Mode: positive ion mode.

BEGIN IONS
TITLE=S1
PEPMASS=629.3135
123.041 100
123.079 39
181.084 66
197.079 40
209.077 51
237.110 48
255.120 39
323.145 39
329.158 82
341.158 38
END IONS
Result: Unknown. It comes off at 9.1 min.

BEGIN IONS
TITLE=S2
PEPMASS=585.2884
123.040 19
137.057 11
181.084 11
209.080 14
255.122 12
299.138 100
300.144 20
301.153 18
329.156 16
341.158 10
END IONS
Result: Unassigned. It comes off at 9.3 min.

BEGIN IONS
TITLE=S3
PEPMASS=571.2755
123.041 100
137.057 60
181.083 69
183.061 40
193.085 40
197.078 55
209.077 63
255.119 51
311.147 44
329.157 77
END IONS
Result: Unassigned. It comes off at 9.4 min.

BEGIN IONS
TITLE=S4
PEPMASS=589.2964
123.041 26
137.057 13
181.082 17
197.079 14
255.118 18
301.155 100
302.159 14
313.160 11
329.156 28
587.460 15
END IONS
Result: No confident match or formula. It comes off at 9.5 min.

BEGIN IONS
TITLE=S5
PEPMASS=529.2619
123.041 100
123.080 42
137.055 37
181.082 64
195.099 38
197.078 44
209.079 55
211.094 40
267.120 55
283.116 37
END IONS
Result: No annotation. It comes off at 9.5 min.

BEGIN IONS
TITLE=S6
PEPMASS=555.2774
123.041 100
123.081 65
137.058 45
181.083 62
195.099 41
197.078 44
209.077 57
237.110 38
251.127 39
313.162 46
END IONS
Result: Unassigned. It comes off at 9.5 min.

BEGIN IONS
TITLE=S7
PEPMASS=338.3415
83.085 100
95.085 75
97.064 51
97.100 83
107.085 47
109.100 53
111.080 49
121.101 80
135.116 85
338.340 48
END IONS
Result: Likely formula C22H43NO ([M+H]+, ion C22H44NO+). Class: Fatty Acyls. It comes off at 9.7 min.
Fragment ions: m/z 338.340 C22H44NO+ (precursor); m/z 135.116 C10H15+; m/z 111.080 C7H11O+; m/z 109.100 C8H13+; m/z 107.085 C8H11+; m/z 97.100 C7H13+; m/z 97.064 C6H9O+; m/z 95.085 C7H11+; m/z 83.085 C6H11+

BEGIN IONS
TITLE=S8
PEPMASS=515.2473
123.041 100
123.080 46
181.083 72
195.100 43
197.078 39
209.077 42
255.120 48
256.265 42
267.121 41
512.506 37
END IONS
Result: Tentative composition C23H40NaO11+. A better scan would help confirm this. It comes off at 9.7 min.
Fragment ions: m/z 267.121 C14H19O5+

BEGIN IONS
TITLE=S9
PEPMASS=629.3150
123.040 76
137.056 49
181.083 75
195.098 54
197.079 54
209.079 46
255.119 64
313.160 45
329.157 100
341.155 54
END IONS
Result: Unassigned. It comes off at 9.7 min.

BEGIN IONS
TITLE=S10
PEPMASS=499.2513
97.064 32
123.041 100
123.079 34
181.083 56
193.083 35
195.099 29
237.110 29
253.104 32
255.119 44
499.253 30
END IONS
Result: By mass alone: 97.064 C6H9O+. It comes off at 9.7 min.

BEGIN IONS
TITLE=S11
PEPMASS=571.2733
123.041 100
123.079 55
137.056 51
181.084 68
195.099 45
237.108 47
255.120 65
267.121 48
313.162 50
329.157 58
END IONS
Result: Unassigned. It comes off at 9.8 min.

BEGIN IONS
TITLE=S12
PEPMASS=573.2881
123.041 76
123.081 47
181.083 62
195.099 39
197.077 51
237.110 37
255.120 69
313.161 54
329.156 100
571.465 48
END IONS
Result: Unassigned. It comes off at 9.9 min.

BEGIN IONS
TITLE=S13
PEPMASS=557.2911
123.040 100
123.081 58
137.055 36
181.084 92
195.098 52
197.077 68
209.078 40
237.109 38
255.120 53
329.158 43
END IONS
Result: Not annotated. It comes off at 9.9 min.

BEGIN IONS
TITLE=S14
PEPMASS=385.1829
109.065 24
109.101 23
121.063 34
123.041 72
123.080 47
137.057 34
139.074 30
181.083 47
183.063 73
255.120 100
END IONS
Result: By mass alone: 109.101 C8H13+, 109.065 C7H9O+. It comes off at 10.0 min.

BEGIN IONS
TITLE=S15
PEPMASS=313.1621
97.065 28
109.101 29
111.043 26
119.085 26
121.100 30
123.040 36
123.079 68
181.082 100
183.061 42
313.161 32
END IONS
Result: Tentative composition C14H26NaO6+. This ion alone may not settle the call. It comes off at 10.0 min.
Fragment ions: m/z 313.161 C14H26NaO6+ (precursor); m/z 183.061 C7H12NaO4+; m/z 119.085 C9H11+; m/z 111.043 C6H7O2+; m/z 109.101 C8H13+; m/z 97.065 C6H9O+

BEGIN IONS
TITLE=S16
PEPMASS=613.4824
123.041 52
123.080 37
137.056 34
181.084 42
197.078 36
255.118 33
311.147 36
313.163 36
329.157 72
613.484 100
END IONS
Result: No confident match or formula. It comes off at 10.0 min.

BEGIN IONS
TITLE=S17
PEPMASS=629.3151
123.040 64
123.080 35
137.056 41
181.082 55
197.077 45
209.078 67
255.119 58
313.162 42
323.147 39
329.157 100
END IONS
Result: No confident match or formula. It comes off at 10.0 min.

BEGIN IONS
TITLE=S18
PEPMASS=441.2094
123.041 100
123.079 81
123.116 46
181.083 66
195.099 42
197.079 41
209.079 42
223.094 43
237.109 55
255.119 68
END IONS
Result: Likely formula C20H34O9 ([M+Na]+, ion C20H34NaO9+). A better scan would help confirm this. It comes off at 10.1 min.
Fragment ions: m/z 237.109 C11H18NaO4+; m/z 223.094 C10H16NaO4+; m/z 123.116 C9H15+

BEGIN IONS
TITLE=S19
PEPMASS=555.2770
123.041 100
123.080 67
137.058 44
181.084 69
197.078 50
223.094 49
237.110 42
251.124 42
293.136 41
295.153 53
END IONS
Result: Unassigned. It comes off at 10.1 min.

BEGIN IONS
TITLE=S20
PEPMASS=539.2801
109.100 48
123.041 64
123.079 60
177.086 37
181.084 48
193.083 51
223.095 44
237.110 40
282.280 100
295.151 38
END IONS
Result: By mass alone: 109.100 C8H13+. It comes off at 10.1 min.

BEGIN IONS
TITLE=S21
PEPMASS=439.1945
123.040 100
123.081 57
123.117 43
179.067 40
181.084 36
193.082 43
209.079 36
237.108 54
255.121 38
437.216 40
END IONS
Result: Tentative composition C20H32NaO9+. This ion alone may not settle the call. It comes off at 10.2 min.
Fragment ions: m/z 193.082 C9H14NaO3+; m/z 179.067 C8H12NaO3+; m/z 123.117 C9H15+

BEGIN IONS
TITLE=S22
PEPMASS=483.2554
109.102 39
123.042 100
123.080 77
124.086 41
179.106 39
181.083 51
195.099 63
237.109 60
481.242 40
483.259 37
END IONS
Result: Unassigned. It comes off at 10.2 min.

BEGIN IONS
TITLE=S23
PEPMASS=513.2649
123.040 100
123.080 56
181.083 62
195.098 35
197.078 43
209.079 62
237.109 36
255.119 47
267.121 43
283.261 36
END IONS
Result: Unknown. It comes off at 10.2 min.

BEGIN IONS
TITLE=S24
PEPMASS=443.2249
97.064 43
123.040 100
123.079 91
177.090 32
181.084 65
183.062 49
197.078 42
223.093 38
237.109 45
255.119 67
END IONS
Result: Likely formula C20H36O9 ([M+Na]+, ion C20H36NaO9+). It comes off at 10.2 min.
Fragment ions: m/z 237.109 C11H18NaO4+; m/z 223.093 C10H16NaO4+; m/z 183.062 C7H12NaO4+; m/z 177.090 C11H13O2+; m/z 97.064 C6H9O+

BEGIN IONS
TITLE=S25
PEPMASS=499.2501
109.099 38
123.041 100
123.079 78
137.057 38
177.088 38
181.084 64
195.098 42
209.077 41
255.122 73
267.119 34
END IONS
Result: Tentative composition C23H40NaO10+. It comes off at 10.3 min.
Fragment ions: m/z 267.119 C12H20NaO5+; m/z 177.088 C9H14NaO2+

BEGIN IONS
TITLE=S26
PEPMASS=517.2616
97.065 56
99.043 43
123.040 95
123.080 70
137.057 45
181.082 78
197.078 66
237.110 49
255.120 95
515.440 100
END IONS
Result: By mass alone: 97.065 C6H9O+. It comes off at 10.3 min.

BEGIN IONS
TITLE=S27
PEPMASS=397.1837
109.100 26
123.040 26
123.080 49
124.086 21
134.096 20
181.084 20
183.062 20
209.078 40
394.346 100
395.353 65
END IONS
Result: By mass alone: 134.096 C9H12N+, 109.100 C8H13+. It comes off at 10.3 min.

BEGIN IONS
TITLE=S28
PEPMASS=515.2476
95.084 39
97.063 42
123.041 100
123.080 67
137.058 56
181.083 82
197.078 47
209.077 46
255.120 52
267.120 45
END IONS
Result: Tentative composition C21H35N6O9+. The call may need more than this one scan. It comes off at 10.3 min.
Fragment ions: m/z 267.120 C12H17N3O4+•; m/z 95.084 C7H11+

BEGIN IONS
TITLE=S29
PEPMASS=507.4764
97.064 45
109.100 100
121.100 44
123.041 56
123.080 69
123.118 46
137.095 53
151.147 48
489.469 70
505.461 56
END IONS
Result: By mass alone: 151.147 C11H19+, 137.095 C9H13O+, 97.064 C6H9O+. It comes off at 10.4 min.

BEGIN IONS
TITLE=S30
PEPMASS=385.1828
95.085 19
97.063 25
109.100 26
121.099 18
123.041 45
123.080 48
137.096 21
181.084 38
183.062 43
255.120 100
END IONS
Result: Tentative composition C17H30NaO8+. This ion alone may not settle the call. It comes off at 10.5 min.
Fragment ions: m/z 183.062 C7H12NaO4+; m/z 137.096 C9H13O+; m/z 109.100 C8H13+; m/z 95.085 C7H11+

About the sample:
Species named by the depositors: Homo sapiens
Mass spectrometer: maXis
This injection: method: C18 RP-UHPLC, positive polarity, Bruker maXis Impact; extract: ethanol
Study: CIAO C18-LC-MS/MS Positive Polarity
Tags: fecal, plasma, food
Repository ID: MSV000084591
